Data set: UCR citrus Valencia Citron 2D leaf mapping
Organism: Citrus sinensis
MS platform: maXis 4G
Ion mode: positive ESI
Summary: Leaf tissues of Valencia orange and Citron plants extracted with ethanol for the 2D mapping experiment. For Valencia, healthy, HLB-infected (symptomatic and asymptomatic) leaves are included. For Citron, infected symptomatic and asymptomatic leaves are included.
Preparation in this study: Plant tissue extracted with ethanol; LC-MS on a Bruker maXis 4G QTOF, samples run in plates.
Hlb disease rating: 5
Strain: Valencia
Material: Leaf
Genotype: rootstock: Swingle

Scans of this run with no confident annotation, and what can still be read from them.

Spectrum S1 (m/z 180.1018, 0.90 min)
{180.1030, 100.0}(precursor) {134.0975, 65.6}(C9H12N+ loss of CH2O2) {119.0753, 15.9} {118.0605, 7.1} {165.0097, 6.9} {157.9722, 6.7} {170.9656, 6.5} {85.0677, 6.1} {139.9585, 5.6} {142.0315, 5.4}
Which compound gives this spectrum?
C10H14NO2+; most likely C10H13NO2 as [M+H]+. No structure assigned. Confidence 0.86.

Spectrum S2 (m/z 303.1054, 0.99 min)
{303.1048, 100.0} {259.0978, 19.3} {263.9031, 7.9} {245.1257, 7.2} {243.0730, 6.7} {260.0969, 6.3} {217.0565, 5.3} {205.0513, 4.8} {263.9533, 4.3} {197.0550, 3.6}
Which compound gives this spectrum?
Unassigned.

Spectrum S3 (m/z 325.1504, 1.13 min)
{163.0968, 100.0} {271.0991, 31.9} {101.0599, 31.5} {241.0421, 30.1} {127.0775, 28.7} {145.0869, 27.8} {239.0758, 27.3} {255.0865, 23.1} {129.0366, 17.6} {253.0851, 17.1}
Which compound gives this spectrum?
Tentative composition C13H25O9+. A better scan would help confirm this. Some main peaks are unassigned, so the spectrum may be mixed.

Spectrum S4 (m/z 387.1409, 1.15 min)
{146.0595, 100.0}(C9H8NO+) {208.0596, 43.2} {147.0447, 34.1}(C9H7O2+) {190.0499, 30.0}(C10H8NO3+ loss of C6H15NO6) {145.0504, 13.4}(C6H9O4+) {121.0640, 12.1}(C8H9O+) {226.1078, 12.1}(C11H16NO4+ loss of C5H7NO5) {207.0267, 11.5} {122.0717, 10.8} {291.0910, 8.2}
Identity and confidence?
C16H23N2O9+; most likely C16H19NO9 as [M+NH4]+. No structure assigned. A better scan would help confirm this. Confidence 0.71.
Possible structures for C16H19NO9 [M+NH4]+ (probability): O=C(O)CC1(OC2OC(CO)C(O)C(O)C2O)C(=O)Nc2ccccc21 0.18; O=C(O)CC1(O)C(=O)N(C2OC(CO)C(O)C(O)C2O)c2ccccc21 0.11; O=C(O)C1=CC(O)c2cccc(OC3OC(CO)C(O)C(O)C3O)c2N1 0.05; other 0.66

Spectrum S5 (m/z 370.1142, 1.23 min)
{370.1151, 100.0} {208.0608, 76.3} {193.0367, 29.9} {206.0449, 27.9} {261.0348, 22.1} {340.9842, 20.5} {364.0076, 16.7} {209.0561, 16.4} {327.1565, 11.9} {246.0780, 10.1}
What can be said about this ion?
Mass differences fit C6H10O5 to 208.0608.

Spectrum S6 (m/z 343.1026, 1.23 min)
{151.0396, 100.0}(C8H7O3+ loss of C7H12O6) {225.0769, 53.5}(C11H13O5+ loss of C4H6O4) {183.0645, 23.7}(C9H11O4+ loss of C6H8O5) {341.0497, 9.1} {101.0601, 9.0}(C5H9O2+) {163.0965, 8.8}(C7H15O4+ loss of C8H4O5) {134.0600, 7.6} {325.0899, 7.3} {281.0843, 6.8} {137.0630, 6.5}
What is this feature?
C15H19O9+; most likely C15H18O9 as [M+H]+. No structure assigned. Confidence 0.76.

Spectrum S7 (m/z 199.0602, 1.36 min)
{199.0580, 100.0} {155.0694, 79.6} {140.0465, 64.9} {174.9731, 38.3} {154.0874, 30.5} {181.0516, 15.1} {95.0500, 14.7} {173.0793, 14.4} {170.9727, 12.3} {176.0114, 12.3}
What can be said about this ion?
Mass differences fit CO2 to 155.0694.

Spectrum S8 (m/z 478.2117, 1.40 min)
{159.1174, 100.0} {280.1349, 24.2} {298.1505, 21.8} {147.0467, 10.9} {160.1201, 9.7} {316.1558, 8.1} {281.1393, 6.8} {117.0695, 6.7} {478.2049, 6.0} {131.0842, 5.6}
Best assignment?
Low-mass fragments fit 159.1174 C12H15+, 117.0695 C9H9+.

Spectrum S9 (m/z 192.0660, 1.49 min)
{192.0657, 100.0}(precursor) {177.0426, 44.0}(C9H7NO3+•) {165.0522, 8.7} {171.0320, 5.9} {178.0464, 2.9} {162.0217, 2.6} {98.9771, 2.0} {137.0606, 1.9}(C8H9O2+ loss of C2HNO) {177.0007, 1.8} {133.0273, 1.7}
Best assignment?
Tentative composition C10H10NO3+. A better scan would help confirm this. Confidence 0.80.

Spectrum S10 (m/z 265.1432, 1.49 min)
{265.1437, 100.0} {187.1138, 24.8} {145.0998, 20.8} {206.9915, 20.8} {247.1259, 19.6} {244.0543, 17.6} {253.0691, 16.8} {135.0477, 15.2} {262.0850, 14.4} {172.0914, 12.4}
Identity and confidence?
Tentative composition C15H21O4+. A better scan would help confirm this. Some main peaks are unassigned, so the spectrum may be mixed.

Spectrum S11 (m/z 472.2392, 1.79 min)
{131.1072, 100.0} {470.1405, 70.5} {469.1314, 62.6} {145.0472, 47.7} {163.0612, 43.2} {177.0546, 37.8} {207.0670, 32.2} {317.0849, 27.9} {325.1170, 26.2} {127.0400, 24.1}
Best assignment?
Tentative composition C19H38NO12+.

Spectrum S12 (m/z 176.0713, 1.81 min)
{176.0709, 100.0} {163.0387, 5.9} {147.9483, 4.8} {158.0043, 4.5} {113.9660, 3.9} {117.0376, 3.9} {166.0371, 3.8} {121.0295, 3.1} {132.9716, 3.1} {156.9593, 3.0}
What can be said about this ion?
Composition C10H10NO2+; not identified further. A better scan would help confirm this.

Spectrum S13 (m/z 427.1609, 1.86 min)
{265.1083, 100.0}(C14H17O5+ loss of C6H10O5) {247.0966, 57.3}(C14H15O4+ loss of C6H12O6) {161.1330, 14.6}(C12H17+) {175.0394, 9.8}(C10H7O3+) {176.0460, 9.4} {229.0859, 8.0}(C14H13O3+ loss of C6H14O7) {245.0811, 7.0}(C14H13O4+ loss of C6H14O6) {179.0335, 6.5}(C9H7O4+) {266.1078, 6.0} {201.0934, 5.5}
Identity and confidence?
C20H27O10+; most likely C20H26O10 as [M+H]+. No structure assigned. Confidence 0.83.
Possible structures for C20H26O10 [M+H]+ (probability): CC(C)(OC1OC(CO)C(O)C(O)C1O)C(O)Cc1cc2ccc(=O)oc2cc1O 0.10; CC(C)(OC1OC(CO)C(O)C(O)C1O)C(O)Cc1c(O)ccc2ccc(=O)oc12 0.09; other 0.81

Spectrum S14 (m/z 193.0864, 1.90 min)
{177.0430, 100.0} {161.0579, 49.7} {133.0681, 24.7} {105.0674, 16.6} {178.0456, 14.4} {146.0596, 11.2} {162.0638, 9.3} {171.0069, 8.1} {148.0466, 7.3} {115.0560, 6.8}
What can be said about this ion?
C11H13O3+; most likely C11H12O3 as [M+H]+. No structure assigned. Some main peaks are unassigned, so the spectrum may be mixed.

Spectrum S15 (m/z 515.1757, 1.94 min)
{207.0648, 100.0}(C11H11O4+) {189.0544, 82.5}(C11H9O3+) {208.0654, 12.2} {190.0556, 11.4} {212.1085, 10.1} {513.1976, 9.8} {482.2335, 6.6} {214.1177, 5.7} {320.1879, 5.7} {464.2259, 5.7}
Best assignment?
Tentative composition C23H31O13+. Confidence 0.55.

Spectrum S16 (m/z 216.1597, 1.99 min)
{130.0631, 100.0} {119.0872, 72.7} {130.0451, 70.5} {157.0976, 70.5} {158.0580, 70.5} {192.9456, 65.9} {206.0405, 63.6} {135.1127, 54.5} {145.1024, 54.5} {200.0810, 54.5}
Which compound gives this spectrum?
Tentative composition C11H22NO3+. Some main peaks are unassigned, so the spectrum may be mixed.

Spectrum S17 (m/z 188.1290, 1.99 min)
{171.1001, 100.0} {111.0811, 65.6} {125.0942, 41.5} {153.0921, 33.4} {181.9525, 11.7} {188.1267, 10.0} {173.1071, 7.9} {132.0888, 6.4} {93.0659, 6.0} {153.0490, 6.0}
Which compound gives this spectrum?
Composition C9H18NO3+; not identified further. A better scan would help confirm this.

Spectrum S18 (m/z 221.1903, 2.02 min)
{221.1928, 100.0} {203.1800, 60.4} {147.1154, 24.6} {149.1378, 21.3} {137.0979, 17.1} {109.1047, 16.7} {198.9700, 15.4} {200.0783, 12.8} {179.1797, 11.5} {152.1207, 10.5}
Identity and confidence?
Mass differences fit H2O to 203.1800, C2H2O to 179.1797.

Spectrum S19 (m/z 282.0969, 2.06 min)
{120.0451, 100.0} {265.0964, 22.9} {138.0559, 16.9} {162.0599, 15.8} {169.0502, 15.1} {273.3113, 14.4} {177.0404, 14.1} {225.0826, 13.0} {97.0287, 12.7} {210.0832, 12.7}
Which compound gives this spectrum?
Composition C13H16NO6+; not identified further. A better scan would help confirm this.

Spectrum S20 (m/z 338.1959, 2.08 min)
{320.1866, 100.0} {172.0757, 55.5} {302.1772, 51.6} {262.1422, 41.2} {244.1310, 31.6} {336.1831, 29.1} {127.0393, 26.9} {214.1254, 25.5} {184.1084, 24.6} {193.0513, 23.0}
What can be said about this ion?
Tentative composition C18H28NO5+.

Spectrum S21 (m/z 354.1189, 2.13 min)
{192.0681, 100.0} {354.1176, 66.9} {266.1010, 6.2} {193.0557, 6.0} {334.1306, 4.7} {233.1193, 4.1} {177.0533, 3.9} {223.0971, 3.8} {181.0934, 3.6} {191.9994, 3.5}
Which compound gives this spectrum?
Tentative composition C16H20NO8+. A better scan would help confirm this. Some main peaks are unassigned, so the spectrum may be mixed.

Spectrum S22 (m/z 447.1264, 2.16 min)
{447.1289, 100.0}(precursor) {285.0765, 43.0}(C16H13O5+ loss of C4H11NaO5) {135.0800, 25.4}(C9H11O+) {152.0703, 10.8} {85.0290, 9.7}(C4H5O2+) {134.0569, 8.1} {295.0991, 8.1} {145.0498, 7.0}(C6H9O4+) {231.0960, 6.1} {286.0771, 6.1}
Annotation?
C20H24NaO10+; most likely C20H24O10 as [M+Na]+. No structure assigned. Confidence 0.85.
Possible structures for C20H24O10 [M+Na]+ (probability): Rutarin, CC(C)(O)C1Cc2cc3ccc(=O)oc3c(OC3OC(CO)C(O)C(O)C3O)c2O1 0.11; other 0.89

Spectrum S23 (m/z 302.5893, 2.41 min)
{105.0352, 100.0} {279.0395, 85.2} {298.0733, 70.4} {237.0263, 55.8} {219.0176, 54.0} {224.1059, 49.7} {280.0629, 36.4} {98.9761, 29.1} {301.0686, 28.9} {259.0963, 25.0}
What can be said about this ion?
No annotation.

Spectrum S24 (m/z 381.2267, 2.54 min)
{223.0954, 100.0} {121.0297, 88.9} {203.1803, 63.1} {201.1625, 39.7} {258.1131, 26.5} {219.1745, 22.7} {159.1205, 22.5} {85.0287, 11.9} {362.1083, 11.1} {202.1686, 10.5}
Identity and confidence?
Mass differences fit C6H10O5 to 219.1745, C6H12O6 to 201.1625. Low-mass fragments fit 85.0287 C4H5O2+.

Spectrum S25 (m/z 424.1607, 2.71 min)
{244.0963, 100.0}(C14H14NO3+ loss of C6H12O6) {262.1086, 45.6}(C14H16NO4+ loss of C6H10O5) {245.1005, 25.0} {245.0796, 20.4} {244.0601, 15.0}(C13H10NO4+ loss of C7H16O5) {174.0536, 14.4} {219.0239, 13.8} {261.0750, 13.8} {186.0575, 13.0} {204.0654, 12.6}(C11H10NO3+)
Best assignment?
Tentative composition C20H26NO9+. Confidence 0.83.

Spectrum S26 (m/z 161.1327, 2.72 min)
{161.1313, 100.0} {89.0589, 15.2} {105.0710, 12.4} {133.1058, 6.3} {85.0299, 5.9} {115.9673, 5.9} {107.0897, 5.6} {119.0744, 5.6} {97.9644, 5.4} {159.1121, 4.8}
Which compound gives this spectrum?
Composition C12H17+; not identified further. A better scan would help confirm this.

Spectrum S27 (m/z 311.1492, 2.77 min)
{149.0969, 100.0}(C10H13O+ loss of C6H10O5) {311.1478, 35.5}(precursor) {293.1383, 24.6}(C16H21O5+ loss of H2O) {93.0710, 10.9} {167.1067, 10.7}(C10H15O2+ loss of C6H8O4) {121.1028, 9.2} {150.1002, 8.4} {245.0938, 6.6} {109.1037, 6.4} {85.0290, 6.3}(C4H5O2+)
Annotation?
C16H23O6+; most likely C16H22O6 as [M+H]+. No structure assigned. Confidence 0.81.

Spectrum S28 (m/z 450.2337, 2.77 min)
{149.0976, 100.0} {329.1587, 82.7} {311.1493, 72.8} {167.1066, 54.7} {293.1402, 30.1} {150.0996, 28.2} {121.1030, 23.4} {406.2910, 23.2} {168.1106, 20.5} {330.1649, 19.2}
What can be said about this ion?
Not annotated.

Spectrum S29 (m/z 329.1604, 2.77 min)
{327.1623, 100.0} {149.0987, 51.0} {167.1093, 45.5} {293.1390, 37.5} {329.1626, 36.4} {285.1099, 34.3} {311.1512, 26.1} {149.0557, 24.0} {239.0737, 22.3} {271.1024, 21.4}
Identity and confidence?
Tentative composition C16H25O7+. A better scan would help confirm this. Some main peaks are unassigned, so the spectrum may be mixed.

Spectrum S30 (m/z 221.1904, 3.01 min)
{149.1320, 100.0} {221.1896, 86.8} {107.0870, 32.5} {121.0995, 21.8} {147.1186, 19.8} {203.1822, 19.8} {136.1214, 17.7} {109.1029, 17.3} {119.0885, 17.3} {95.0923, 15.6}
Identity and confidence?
Composition C15H25O+; not identified further.

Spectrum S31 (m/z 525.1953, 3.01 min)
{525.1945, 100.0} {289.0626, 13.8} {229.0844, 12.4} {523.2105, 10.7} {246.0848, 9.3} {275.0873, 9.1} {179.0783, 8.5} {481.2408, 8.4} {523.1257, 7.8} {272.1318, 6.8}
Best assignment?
Tentative composition C23H34NaO12+. A better scan would help confirm this.

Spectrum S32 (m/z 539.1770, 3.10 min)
{245.0820, 100.0}(C14H13O4+) {539.1757, 27.7}(precursor) {246.0846, 12.4} {191.0347, 8.8}(C10H7O4+) {175.0405, 4.0} {507.4955, 3.8} {203.0699, 3.1} {407.1373, 2.9} {283.0577, 2.8} {203.0363, 2.7}
Which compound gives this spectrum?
Tentative composition C25H31O13+. A better scan would help confirm this. Confidence 0.90.

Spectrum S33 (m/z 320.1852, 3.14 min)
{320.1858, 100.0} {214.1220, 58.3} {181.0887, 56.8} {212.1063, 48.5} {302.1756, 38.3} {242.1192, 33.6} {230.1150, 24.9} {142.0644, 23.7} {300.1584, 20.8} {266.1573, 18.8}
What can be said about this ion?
Tentative composition C18H26NO4+. A better scan would help confirm this.

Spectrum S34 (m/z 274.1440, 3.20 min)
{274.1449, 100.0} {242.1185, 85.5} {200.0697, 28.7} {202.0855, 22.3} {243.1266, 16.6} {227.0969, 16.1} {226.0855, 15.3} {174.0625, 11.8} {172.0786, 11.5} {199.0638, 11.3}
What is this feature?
C16H20NO3+; most likely C16H19NO3 as [M+H]+. No structure assigned.
